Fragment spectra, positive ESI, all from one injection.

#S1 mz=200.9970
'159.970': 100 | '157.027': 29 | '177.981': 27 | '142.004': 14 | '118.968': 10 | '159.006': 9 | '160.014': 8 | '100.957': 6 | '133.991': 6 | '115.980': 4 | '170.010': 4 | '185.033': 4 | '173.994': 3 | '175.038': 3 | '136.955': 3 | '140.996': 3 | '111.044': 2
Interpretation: Formula candidates: C6H5N2O4S+ 0.24. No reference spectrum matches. Retention time: 152 s.

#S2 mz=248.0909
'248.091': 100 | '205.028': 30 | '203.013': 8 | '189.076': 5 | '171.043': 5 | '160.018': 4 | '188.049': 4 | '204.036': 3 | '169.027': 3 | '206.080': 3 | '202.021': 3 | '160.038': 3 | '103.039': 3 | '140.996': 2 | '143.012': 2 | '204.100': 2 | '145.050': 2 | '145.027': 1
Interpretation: Mass differences fit C2H2O to 206.080. Small ions: 103.039 C4H7O3+. Formula: undetermined. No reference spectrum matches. Retention time: 164 s.

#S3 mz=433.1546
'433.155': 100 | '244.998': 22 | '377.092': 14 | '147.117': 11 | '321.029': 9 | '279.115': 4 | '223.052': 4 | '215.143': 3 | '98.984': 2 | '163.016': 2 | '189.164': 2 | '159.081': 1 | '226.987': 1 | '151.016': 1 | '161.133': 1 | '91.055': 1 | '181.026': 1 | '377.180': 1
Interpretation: Mass differences fit C4H8 to 377.092. Small ions: 147.117 C11H15+. Formula candidates: C19H31O7P2+ 0.15. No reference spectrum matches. Retention time: 177 s.

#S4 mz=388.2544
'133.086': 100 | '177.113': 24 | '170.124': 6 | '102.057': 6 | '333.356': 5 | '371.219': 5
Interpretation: [M+NH4]+ of C16H34O9; probably Octaethylene glycol, OCCOCCOCCOCCOCCOCCOCCOCCO or a near isomer. Class: Organooxygen compounds. Estimated probability 0.85. Retention time: 238 s.
Ranked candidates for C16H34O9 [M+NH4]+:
- Octaethylene glycol, OCCOCCOCCOCCOCCOCCOCCOCCO (44%)
- something else (56%)
Assigned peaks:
- 133.086: C6H13O3+
- 177.113: C8H17O4+

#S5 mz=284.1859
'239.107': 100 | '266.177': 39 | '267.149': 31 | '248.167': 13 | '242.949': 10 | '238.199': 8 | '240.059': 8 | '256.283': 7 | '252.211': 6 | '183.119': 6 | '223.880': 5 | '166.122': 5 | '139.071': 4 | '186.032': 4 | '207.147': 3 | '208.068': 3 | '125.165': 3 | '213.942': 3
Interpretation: Ion formula probably C15H26NO4+. Some main peaks are unassigned, so the spectrum may be mixed. Retention time: 363 s.

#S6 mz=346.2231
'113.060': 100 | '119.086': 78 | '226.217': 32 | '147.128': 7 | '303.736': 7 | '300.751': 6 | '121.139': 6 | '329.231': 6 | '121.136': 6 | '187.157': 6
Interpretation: Small ions: 119.086 C9H11+, 113.060 C6H9O2+. Formula candidates: C17H32NO6+ 0.41. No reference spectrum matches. Retention time: 419 s.

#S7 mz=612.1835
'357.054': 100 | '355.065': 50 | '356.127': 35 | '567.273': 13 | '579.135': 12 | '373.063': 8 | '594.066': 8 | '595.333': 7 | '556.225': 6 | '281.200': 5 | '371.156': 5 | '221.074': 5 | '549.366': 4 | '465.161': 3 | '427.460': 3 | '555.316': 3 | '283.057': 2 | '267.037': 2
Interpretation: Formula candidates: C27H35NO13P+ 0.11. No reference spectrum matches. Retention time: 488 s.

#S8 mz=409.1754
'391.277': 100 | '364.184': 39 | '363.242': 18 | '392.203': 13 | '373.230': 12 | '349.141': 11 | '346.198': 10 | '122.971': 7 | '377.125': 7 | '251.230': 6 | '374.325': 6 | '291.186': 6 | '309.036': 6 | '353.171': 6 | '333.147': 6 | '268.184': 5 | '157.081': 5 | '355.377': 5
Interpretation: Ion formula probably C23H25N2O5+. Retention time: 547 s.

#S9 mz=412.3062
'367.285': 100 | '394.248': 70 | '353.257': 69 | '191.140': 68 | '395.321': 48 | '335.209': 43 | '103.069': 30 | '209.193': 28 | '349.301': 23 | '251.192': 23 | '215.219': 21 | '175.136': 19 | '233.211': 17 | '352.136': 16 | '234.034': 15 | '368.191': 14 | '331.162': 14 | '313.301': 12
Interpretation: Ion formula probably C23H42NO5+. Retention time: 584 s.

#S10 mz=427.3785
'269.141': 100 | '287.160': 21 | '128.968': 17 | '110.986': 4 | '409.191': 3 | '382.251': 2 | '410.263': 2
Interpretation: Composition C26H51O4+; not identified further. This scan alone may not settle the call. Some main peaks are unassigned, so the spectrum may be mixed. Retention time: 702 s.

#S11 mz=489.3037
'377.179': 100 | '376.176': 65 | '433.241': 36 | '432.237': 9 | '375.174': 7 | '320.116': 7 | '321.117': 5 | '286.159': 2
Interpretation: Ion formula probably C29H44O4P+. The selected precursor is its M+2 isotope peak. Retention time: 707 s.

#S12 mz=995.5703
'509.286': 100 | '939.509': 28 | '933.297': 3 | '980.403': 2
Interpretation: Ion formula probably C58H86NaO8P2+. Another ion of the same compound would help confirm this. Estimated probability 0.73. Retention time: 755 s.
Assigned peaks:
- 939.509: C54H78NaO8P2+ (C4H8 lost)

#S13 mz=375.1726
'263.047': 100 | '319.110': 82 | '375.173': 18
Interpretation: Mass differences fit C4H8 to 319.110. Formula candidates: C21H28O4P+ 0.46. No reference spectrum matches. Retention time: 808 s.

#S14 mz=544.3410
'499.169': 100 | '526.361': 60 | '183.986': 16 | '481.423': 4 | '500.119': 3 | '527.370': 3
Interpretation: Composition C28H51NO7P+; not identified further. This scan alone may not settle the call. Some main peaks are unassigned, so the spectrum may be mixed. Retention time: 994 s.

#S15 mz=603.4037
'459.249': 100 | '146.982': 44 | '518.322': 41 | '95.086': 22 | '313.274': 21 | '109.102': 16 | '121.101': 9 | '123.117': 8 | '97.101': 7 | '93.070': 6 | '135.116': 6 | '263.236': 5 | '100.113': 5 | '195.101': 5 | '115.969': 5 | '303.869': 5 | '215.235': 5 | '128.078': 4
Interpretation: Small ions: 123.117 C9H15+, 121.101 C9H13+, 109.102 C8H13+, 100.113 C6H14N+, 97.101 C7H13+, 95.086 C7H11+, 93.070 C7H9+. Formula: undetermined. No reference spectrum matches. Retention time: 1001 s.

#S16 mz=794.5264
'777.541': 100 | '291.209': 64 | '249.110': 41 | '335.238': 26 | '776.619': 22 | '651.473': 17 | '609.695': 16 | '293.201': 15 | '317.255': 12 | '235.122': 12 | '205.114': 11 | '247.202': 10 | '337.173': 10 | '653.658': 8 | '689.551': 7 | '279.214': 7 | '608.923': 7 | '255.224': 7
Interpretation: Composition C40H76NO14+; not identified further. This scan alone may not settle the call. Retention time: 1020 s.

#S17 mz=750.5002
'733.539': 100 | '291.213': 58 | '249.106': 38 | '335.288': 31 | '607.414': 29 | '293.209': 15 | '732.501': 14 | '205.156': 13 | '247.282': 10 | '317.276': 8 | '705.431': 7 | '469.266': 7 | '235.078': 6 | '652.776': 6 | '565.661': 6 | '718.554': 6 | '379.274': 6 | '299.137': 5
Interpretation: Composition C38H72NO13+; not identified further. This scan alone may not settle the call. Some main peaks are unassigned, so the spectrum may be mixed. Retention time: 1035 s.

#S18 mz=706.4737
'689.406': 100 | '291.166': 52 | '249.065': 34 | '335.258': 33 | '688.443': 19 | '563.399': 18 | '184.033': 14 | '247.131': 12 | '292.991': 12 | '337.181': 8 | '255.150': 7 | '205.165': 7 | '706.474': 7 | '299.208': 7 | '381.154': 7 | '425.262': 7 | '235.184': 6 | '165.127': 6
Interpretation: Ion formula probably C36H68NO12+. This scan alone may not settle the call. Retention time: 1053 s.

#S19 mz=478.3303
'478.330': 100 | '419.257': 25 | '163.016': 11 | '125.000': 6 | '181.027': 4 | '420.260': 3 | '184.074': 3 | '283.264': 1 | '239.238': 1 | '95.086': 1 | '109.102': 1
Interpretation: Likely the lipid LPC O-16:2 (C24H48NO6P, [M+H]+). Estimated probability 0.74. Retention time: 1063 s.
Assigned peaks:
- 125.000: C2H6O4P+
- 163.016: C5H8O4P+
- 181.027: C5H10O5P+
- 184.074: C5H15NO4P+
- 239.238: C16H31O+
- 283.264: C18H35O2+
- 419.257: C21H40O6P+ (C3H9N lost)
- 478.330: precursor

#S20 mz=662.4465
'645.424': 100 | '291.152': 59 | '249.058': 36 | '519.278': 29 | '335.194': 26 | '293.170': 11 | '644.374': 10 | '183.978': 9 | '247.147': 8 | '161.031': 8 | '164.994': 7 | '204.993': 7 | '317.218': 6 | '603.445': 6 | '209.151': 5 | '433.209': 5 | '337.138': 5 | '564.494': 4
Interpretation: Composition C34H64NO11+; not identified further. This scan alone may not settle the call. Retention time: 1076 s.

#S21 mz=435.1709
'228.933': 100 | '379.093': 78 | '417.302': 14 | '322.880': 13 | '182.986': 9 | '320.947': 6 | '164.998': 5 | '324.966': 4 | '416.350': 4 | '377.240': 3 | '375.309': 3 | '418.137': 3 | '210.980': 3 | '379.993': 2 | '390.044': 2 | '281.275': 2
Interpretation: Ion formula probably C19H33O7P2+. This scan alone may not settle the call. Some main peaks are unassigned, so the spectrum may be mixed. Retention time: 1128 s.

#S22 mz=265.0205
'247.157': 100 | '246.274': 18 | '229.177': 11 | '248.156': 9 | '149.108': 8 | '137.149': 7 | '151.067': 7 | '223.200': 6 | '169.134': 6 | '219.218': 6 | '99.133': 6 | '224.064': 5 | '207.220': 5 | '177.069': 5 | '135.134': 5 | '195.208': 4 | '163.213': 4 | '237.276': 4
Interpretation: Formula: undetermined. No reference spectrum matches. Retention time: 1191 s.

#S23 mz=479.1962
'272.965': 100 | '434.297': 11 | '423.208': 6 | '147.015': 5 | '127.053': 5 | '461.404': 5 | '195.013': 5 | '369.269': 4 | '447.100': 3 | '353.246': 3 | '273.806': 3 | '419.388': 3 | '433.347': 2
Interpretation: Ion formula probably C21H37O8P2+. This scan alone may not settle the call. Some main peaks are unassigned, so the spectrum may be mixed. Retention time: 1216 s.

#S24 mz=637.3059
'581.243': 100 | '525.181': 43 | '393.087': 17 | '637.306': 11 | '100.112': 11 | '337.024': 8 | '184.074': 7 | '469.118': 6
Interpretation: Mass differences fit C4H8 to 581.243. Small ions: 100.112 C6H14N+. Formula candidates: C28H46N4NaO11+ 0.08. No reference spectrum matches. Retention time: 1418 s.

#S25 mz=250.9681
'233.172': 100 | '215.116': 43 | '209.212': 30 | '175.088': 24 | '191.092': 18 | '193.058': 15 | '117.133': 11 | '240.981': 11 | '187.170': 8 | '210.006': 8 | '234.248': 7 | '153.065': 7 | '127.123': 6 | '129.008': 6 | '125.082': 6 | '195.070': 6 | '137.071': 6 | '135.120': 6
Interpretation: Formula: undetermined. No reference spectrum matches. Retention time: 1451 s.

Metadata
Source: Mus musculus
MS platform: LTQ Orbitrap Velos Pro
Sample metadata: material: lung; method: lipidomics LC-MS/MS positive mode, LTQ Orbitrap Velos Pro; time: 2 days
Data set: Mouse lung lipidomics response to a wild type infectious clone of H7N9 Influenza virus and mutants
